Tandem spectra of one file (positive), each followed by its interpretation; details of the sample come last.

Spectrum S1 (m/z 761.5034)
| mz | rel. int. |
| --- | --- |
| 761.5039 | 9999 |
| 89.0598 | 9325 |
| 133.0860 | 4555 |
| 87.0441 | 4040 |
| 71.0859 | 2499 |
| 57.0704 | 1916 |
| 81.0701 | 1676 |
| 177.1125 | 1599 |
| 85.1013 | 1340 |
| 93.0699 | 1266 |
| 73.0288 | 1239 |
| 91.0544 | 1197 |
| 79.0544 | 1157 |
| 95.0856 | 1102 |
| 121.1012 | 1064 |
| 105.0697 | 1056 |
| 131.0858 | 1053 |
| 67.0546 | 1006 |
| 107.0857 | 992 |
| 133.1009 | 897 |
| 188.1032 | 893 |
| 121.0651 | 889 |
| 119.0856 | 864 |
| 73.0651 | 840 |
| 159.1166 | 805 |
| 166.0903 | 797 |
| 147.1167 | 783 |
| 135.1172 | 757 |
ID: By mass alone: 159.1166 C12H15+, 147.1167 C11H15+, 135.1172 C10H15+, 131.0858 C10H11+, 121.1012 C9H13+, 121.0651 C8H9O+, 119.0856 C9H11+, 107.0857 C8H11+, 105.0697 C8H9+, 95.0856 C7H11+, 93.0699 C7H9+, 91.0544 C7H7+, 89.0598 C4H9O2+, 87.0441 C4H7O2+, 85.1013 C6H13+, 81.0701 C6H9+, 79.0544 C6H7+, 73.0651 C4H9O+, 73.0288 C3H5O2+, 71.0859 C5H11+, 67.0546 C5H7+, 57.0704 C4H9+. Often a marker: 89.0598 (polyethylene glycol unit); isomers are possible. Observed at 424 s.

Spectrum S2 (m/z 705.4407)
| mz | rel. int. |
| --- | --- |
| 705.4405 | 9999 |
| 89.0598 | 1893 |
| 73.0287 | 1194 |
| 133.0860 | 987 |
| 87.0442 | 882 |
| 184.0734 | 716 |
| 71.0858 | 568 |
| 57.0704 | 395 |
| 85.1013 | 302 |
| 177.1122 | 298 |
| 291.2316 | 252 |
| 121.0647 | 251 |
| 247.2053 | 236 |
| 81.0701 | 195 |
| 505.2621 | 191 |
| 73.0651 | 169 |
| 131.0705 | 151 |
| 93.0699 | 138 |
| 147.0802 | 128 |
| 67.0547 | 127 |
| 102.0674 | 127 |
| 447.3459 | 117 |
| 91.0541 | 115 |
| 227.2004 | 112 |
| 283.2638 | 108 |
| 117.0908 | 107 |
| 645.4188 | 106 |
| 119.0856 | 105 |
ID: Ranked ion formulas (unconfirmed): C36H65O13+ 0.53. The first would be C36H64O13 as [M+H]+. Under C36H65O13+: main product ions: 645.4188 C34H61O11+, 447.3459 C28H47O4+, 291.2316 C19H31O2+, 283.2638 C18H35O2+, 247.2053 C17H27O+, 227.2004 C14H27O2+, 177.1122 C8H17O4+, 147.0802 C10H11O+, 131.0705 C6H11O3+, 121.0647 C8H9O+, 119.0856 C9H11+, 117.0908 C6H13O2+, 93.0699 C7H9+, 91.0541 C7H7+, 89.0598 C4H9O2+, 87.0442 C4H7O2+, 85.1013 C6H13+, 81.0701 C6H9+, 73.0651 C4H9O+, 73.0287 C3H5O2+, 71.0858 C5H11+, 67.0547 C5H7+, 57.0704 C4H9+. Observed at 426 s.

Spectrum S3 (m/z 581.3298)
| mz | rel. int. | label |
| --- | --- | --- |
| 227.2008 | 9999 | C14H27O2+ |
| 581.3299 | 4340 | precursor |
| 255.2319 | 2842 | C16H31O2+ |
| 89.0598 | 2300 | C4H9O2+ |
| 461.2872 | 2182 | C25H42NaO6+ |
| 521.3085 | 2146 | C27H46NaO8+ (C2H4O2 lost) |
| 95.0856 | 1970 | C7H11+ |
| 401.2661 | 1839 | C23H38NaO4+ |
| 81.0701 | 1631 | C6H9+ |
| 73.0287 | 1317 | C3H5O2+ |
| 133.0859 | 1214 |  |
| 109.1013 | 1110 | C8H13+ |
| 121.1013 | 1067 | C9H13+ |
| 67.0546 | 1005 | C5H7+ |
| 93.0699 | 879 | C7H9+ |
| 107.0856 | 866 | C8H11+ |
| 135.1169 | 863 | C10H15+ |
| 71.0858 | 731 | C5H11+ |
| 87.0442 | 652 | C4H7O2+ |
| 57.0704 | 649 | C4H9+ |
| 133.1013 | 599 |  |
| 149.1326 | 586 | C11H17+ |
| 341.2458 | 544 | C21H34NaO2+ |
| 85.1013 | 541 | C6H13+ |
| 325.2735 | 536 | C20H37O3+ |
| 79.0544 | 519 | C6H7+ |
| 119.0856 | 479 | C9H11+ |
| 147.1171 | 465 | C11H15+ |
ID: Tentative composition C29H50NaO10+. This ion alone may not settle the call. Observed at 426 s.

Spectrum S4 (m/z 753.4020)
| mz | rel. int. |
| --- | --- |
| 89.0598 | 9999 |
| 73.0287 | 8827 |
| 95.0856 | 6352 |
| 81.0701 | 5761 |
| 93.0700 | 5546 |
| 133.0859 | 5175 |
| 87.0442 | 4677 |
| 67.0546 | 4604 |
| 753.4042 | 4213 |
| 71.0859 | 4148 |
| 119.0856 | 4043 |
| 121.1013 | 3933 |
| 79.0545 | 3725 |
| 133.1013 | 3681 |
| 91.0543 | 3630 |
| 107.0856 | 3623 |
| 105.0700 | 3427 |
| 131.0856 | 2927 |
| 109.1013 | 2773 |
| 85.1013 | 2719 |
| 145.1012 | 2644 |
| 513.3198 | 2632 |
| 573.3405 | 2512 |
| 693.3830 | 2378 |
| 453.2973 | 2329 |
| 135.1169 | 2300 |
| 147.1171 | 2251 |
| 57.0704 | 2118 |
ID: Neutral losses: C2H4O2 to 693.3830, C6H12O6 to 573.3405. By mass alone: 147.1171 C11H15+, 145.1012 C11H13+, 135.1169 C10H15+, 131.0856 C10H11+, 121.1013 C9H13+, 119.0856 C9H11+, 109.1013 C8H13+, 107.0856 C8H11+, 105.0700 C8H9+, 95.0856 C7H11+, 93.0700 C7H9+, 91.0543 C7H7+, 89.0598 C4H9O2+, 87.0442 C4H7O2+, 85.1013 C6H13+, 81.0701 C6H9+, 79.0545 C6H7+, 73.0287 C3H5O2+, 71.0859 C5H11+, 67.0546 C5H7+, 57.0704 C4H9+. Often a marker: 91.0543 (benzyl or tropylium), 89.0598 (polyethylene glycol unit); isomers are possible. Ranked ion formulas (unconfirmed): C34H61N2O16+ 0.20; C37H62NaO14+ 0.09. Observed at 427 s.

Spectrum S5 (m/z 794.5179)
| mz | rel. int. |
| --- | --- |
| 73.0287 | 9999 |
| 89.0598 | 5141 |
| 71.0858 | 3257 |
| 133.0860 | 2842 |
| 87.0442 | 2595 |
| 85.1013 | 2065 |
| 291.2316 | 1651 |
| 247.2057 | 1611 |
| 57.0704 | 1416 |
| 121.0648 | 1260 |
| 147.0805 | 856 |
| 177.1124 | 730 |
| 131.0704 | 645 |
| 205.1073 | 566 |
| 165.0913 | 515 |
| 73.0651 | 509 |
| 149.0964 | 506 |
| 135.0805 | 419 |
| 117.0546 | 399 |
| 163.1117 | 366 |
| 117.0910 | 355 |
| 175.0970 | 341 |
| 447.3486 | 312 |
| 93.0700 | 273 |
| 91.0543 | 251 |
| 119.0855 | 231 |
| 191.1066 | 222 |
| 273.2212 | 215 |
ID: By mass alone: 165.0913 C10H13O2+, 149.0964 C10H13O+, 131.0704 C6H11O3+, 121.0648 C8H9O+, 89.0598 C4H9O2+, 87.0442 C4H7O2+, 85.1013 C6H13+, 73.0651 C4H9O+, 73.0287 C3H5O2+, 71.0858 C5H11+, 57.0704 C4H9+. Often a marker: 89.0598 (polyethylene glycol unit); isomers are possible. Observed at 427 s.

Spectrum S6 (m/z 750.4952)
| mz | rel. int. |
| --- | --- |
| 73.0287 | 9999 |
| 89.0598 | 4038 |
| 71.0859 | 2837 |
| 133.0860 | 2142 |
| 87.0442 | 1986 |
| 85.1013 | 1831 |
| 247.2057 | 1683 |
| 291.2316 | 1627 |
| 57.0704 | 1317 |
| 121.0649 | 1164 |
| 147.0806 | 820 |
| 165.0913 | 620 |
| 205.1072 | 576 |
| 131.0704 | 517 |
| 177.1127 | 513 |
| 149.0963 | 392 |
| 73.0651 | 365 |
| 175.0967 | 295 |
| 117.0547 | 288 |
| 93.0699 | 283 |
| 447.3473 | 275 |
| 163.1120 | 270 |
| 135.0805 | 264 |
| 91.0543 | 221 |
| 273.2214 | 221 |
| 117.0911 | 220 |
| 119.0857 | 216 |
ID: By mass alone: 165.0913 C10H13O2+, 131.0704 C6H11O3+, 121.0649 C8H9O+, 89.0598 C4H9O2+, 87.0442 C4H7O2+, 85.1013 C6H13+, 73.0287 C3H5O2+, 71.0859 C5H11+, 57.0704 C4H9+. Often a marker: 89.0598 (polyethylene glycol unit); isomers are possible. Observed at 427 s.

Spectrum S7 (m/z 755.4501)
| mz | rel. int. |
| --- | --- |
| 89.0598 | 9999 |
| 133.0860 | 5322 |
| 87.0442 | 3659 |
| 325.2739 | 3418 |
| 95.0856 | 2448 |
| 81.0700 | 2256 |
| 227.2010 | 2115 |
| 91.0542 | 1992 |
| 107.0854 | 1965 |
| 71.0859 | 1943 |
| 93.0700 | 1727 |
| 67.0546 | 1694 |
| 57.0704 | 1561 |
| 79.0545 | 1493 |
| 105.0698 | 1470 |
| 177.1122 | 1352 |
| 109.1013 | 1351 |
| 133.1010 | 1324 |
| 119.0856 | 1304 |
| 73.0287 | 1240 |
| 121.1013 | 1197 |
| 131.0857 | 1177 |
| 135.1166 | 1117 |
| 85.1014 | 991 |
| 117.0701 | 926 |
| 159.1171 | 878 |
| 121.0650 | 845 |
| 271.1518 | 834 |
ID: By mass alone: 159.1171 C12H15+, 135.1166 C10H15+, 131.0857 C10H11+, 121.1013 C9H13+, 121.0650 C8H9O+, 119.0856 C9H11+, 117.0701 C9H9+, 109.1013 C8H13+, 107.0854 C8H11+, 105.0698 C8H9+, 95.0856 C7H11+, 93.0700 C7H9+, 91.0542 C7H7+, 89.0598 C4H9O2+, 87.0442 C4H7O2+, 85.1014 C6H13+, 81.0700 C6H9+, 79.0545 C6H7+, 73.0287 C3H5O2+, 71.0859 C5H11+, 67.0546 C5H7+, 57.0704 C4H9+. Often a marker: 91.0542 (benzyl or tropylium), 89.0598 (polyethylene glycol unit); isomers are possible. Observed at 428 s.

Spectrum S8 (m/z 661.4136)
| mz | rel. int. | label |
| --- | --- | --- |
| 661.4139 | 9999 | precursor |
| 73.0287 | 2517 | C3H5O2+ |
| 89.0598 | 2309 | C4H9O2+ |
| 87.0442 | 1215 | C4H7O2+ |
| 133.0860 | 1182 |  |
| 71.0859 | 1061 | C5H11+ |
| 95.0855 | 667 | C7H11+ |
| 81.0701 | 651 | C6H9+ |
| 85.1012 | 586 | C6H13+ |
| 57.0704 | 567 | C4H9+ |
| 285.2581 | 540 | C21H33+ |
| 107.0856 | 528 | C8H11+ |
| 291.2317 | 514 | C19H31O2+ |
| 247.2056 | 496 | C17H27O+ |
| 121.0649 | 450 | C8H9O+ |
| 135.1167 | 427 | C10H15+ |
| 93.0700 | 411 | C7H9+ |
| 121.1013 | 405 | C9H13+ |
| 133.1010 | 368 |  |
| 177.1121 | 367 | C8H17O4+ |
| 119.0857 | 351 | C9H11+ |
| 67.0547 | 338 | C5H7+ |
| 175.1482 | 332 | C13H19+ |
| 109.1014 | 311 | C8H13+ |
| 149.1324 | 308 | C11H17+ |
| 165.0916 | 294 | C10H13O2+ |
| 147.1170 | 287 | C11H15+ |
| 105.0698 | 284 | C8H9+ |
ID: Tentatively CCCCCCCCCCCC(=O)OCCOCCOCCOCCOCCOCCOCCOCCOCCOC(C)=O or a related isomer (C32H62O12, [M+Na]+). This ion alone may not settle the call. Observed at 429 s.

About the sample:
Sample origin: Homo sapiens
Instrument: Q Exactive
Study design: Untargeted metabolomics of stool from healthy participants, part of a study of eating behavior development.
Method: C18 RP-UHPLC, Q Exactive, positive mode
Material: stool
Extract: ethanol-water (9:1)
Clinical group: healthy
Data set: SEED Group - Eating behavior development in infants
